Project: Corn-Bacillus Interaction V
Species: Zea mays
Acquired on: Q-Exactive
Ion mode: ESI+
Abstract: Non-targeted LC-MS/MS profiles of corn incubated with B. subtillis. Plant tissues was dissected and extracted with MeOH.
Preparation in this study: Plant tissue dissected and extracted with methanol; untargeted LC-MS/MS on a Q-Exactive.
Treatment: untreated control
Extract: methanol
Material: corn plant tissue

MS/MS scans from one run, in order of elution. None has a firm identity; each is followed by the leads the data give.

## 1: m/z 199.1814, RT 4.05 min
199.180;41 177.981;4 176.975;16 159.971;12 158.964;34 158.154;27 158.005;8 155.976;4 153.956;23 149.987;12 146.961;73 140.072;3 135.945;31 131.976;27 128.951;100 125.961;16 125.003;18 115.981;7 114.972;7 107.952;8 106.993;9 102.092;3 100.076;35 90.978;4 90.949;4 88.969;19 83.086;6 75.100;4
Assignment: Best ion formula, uncertain: C11H23N2O+. This ion alone may not settle the call. Much of the strong signal is not assigned to this ion.

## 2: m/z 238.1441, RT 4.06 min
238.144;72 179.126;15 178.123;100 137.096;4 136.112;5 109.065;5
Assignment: C13H20NO3+; most likely C13H19NO3 as [M+H]+. No structure assigned. Confidence 0.85.
Peaks:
238.144 precursor
178.123 C11H16NO+ (loss of C2H4O2)
136.112 C9H14N+
109.065 C7H9O+

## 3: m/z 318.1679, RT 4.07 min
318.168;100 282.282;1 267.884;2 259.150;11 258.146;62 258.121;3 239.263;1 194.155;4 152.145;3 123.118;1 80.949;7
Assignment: C16H25NNaO4+; most likely C16H25NO4 as [M+Na]+. No structure assigned. Confidence 0.72.
Peaks:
318.168 precursor
258.146 C14H21NNaO2+ (loss of C2H4O2)
194.155 C12H20NO+

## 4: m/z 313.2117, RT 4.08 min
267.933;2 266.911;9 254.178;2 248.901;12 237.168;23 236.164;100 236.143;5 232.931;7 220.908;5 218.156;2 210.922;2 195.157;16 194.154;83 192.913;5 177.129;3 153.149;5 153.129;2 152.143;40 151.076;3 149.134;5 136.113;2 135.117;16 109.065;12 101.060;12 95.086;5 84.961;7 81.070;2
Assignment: Low-mass fragments fit 152.143 C10H18N+, 135.117 C10H15+. Candidate ion formulas, none certain: C16H29N2O4+, score 0.18. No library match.

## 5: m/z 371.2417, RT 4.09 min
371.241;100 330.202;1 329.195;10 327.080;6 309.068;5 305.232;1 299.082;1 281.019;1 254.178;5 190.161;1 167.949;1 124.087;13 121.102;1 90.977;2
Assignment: Best ion formula, uncertain: C18H36NaO6+. This ion alone may not settle the call.

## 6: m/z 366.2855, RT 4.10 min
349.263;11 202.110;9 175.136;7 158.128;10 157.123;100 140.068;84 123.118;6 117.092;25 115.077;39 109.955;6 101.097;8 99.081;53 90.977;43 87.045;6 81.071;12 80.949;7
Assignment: [M+NH4]+ of C18H36O6; best candidate, uncertain: C=CCOCC(C)OCC(C)OCC(C)OCC(C)OCC(C)O.

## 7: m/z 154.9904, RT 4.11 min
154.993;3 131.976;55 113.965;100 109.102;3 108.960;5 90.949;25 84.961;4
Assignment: Likely inorganic or metal-containing ion. Confidence 0.80.

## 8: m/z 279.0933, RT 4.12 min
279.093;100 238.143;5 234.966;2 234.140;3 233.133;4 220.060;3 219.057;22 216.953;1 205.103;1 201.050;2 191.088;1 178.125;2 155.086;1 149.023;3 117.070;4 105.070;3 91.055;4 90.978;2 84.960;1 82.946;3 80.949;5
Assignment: Best ion formula, uncertain: C18H16OP+.

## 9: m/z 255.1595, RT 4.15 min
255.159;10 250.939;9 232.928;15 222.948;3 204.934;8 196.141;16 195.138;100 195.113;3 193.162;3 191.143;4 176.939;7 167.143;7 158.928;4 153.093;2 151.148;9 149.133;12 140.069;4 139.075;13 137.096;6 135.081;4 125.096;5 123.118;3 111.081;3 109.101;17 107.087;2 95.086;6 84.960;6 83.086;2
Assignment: C14H23O4+; most likely C14H22O4 as [M+H]+. No structure assigned. Confidence 0.88.
Peaks:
255.159 precursor
195.138 C12H19O2+ (loss of C2H4O2)
167.143 C11H19O+ (loss of C3H4O3)
151.148 C11H19+
149.133 C11H17+
139.075 C8H11O2+
137.096 C9H13O+
125.096 C8H13O+
109.101 C8H13+
95.086 C7H11+

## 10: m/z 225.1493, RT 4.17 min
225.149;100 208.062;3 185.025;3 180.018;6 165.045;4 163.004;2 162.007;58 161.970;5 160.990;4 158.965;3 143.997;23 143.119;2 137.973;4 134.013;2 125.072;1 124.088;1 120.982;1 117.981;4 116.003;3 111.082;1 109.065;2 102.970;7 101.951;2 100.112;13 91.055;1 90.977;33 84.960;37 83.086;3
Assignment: Best ion formula, uncertain: C13H21O3+. A better scan would help confirm this. Much of the strong signal is not assigned to this ion.

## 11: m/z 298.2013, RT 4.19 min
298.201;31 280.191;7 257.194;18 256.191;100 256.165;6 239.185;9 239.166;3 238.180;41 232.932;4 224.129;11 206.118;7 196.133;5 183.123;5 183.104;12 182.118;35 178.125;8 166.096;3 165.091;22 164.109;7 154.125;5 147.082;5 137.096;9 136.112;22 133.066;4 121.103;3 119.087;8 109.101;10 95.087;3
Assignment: Best ion formula, uncertain: C16H28NO4+. Confidence 0.81.
Peaks:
298.201 precursor
280.191 C16H26NO3+ (loss of H2O)
256.191 C14H26NO3+ (loss of C2H2O)
238.180 C14H24NO2+ (loss of C2H4O2)
224.129 C12H18NO3+ (loss of C4H10O)
196.133 C11H18NO2+
183.104 C13H13N+•
182.118 C10H16NO2+
165.091 C10H13O2+
137.096 C9H13O+
136.112 C9H14N+
109.101 C8H13+

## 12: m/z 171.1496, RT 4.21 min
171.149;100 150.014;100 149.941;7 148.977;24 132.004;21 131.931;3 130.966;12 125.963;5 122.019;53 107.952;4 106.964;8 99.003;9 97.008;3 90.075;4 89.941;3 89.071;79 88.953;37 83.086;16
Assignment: Best ion formula, uncertain: C9H19N2O+. The call may need more than this one scan. Much of the strong signal is not assigned to this ion.

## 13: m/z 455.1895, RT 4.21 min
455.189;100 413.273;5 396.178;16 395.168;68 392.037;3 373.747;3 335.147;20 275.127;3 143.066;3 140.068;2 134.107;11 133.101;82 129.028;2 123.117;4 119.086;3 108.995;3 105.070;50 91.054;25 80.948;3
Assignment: C20H32NaO10+; most likely C20H32O10 as [M+Na]+. No structure assigned. Confidence 0.73.
Peaks:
455.189 precursor
395.168 C18H28NaO8+ (loss of C2H4O2)
335.147 C16H24NaO6+
133.101 C10H13+
123.117 C9H15+
105.070 C8H9+
91.054 C7H7+

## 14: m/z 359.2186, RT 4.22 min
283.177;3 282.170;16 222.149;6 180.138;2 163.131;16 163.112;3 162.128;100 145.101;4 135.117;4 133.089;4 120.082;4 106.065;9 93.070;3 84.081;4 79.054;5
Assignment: Best ion formula, uncertain: C17H31N2O6+. This ion alone may not settle the call. Confidence 0.69.
Peaks:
282.170 C15H24NO4+ (loss of C2H7NO2)
222.149 C13H20NO2+
162.128 C11H16N+
145.101 C11H13+
135.117 C10H15+
106.065 C7H8N+
84.081 C5H10N+
79.054 C6H7+

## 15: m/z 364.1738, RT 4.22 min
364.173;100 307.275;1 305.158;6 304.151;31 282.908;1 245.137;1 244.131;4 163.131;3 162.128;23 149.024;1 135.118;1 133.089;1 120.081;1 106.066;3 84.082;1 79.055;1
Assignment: C17H27NNaO6+; most likely C17H27NO6 as [M+Na]+. No structure assigned. Confidence 0.71.
Peaks:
364.173 precursor
304.151 C15H23NNaO4+ (loss of C2H4O2)
244.131 C13H19NNaO2+
162.128 C11H16N+
106.066 C7H8N+

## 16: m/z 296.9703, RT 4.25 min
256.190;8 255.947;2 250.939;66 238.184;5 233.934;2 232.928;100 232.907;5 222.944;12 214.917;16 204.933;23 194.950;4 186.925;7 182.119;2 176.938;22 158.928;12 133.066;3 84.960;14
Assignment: Likely inorganic or metal-containing ion. Confidence 0.80.

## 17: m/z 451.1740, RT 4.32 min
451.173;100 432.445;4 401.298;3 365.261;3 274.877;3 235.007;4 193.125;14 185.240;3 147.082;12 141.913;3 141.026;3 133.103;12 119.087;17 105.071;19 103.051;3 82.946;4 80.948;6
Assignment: Best ion formula, uncertain: C24H28NaO7+. A better scan would help confirm this.

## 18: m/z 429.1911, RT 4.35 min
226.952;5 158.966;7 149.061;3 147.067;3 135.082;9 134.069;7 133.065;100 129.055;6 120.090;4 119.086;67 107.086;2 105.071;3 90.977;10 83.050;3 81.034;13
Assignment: Best ion formula, uncertain: C24H29O7+. Confidence 0.88.
Peaks:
133.065 C9H9O+
129.055 C6H9O3+
119.086 C9H11+
81.034 C5H5O+

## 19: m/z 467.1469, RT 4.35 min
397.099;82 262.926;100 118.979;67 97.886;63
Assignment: Best ion formula, uncertain: C24H28KO7+. This ion alone may not settle the call.
